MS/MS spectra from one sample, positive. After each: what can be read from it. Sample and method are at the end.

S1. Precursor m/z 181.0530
75.0444 | 5.5 = C3H7O2+
93.0701 | 4.6
103.0392 | 6.7 = C4H7O3+ (loss of C2H6OS)
107.0605 | 5.2
107.0857 | 6.3
117.0548 | 74.3 = C5H9O3+ (loss of CH4OS)
121.0319 | 100.0 = C4H9O2S+ (loss of C2H4O2)
121.0649 | 4.4
121.1013 | 7.3
135.0806 | 5.6
135.1169 | 3.5
163.0749 | 3.4
163.0869 | 3.2
163.1115 | 3.2
Which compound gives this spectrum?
Likely formula C6H12O4S ([M+H]+, ion C6H13O4S+). Confidence 0.80. Elutes at 79 s.

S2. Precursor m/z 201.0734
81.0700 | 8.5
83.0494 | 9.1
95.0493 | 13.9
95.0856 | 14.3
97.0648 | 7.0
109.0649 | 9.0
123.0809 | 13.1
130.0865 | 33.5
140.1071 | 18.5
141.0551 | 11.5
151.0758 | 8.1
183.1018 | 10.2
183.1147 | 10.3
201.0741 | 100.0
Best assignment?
Ion formula probably C7H14NaO5+. Elutes at 76 s.

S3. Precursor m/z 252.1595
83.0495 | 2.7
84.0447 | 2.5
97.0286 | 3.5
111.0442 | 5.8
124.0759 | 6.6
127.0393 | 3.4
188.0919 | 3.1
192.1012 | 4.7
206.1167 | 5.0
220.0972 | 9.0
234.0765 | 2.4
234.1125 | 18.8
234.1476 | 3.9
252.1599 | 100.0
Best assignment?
Ion formula probably C14H22NO3+. Elutes at 74 s.

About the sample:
MS platform: Q Exactive
Study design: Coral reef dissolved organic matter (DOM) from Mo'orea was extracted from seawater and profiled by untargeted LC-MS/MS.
Run type: standard
Method: Q Exactive LC-MS/MS, PPL extract
Title: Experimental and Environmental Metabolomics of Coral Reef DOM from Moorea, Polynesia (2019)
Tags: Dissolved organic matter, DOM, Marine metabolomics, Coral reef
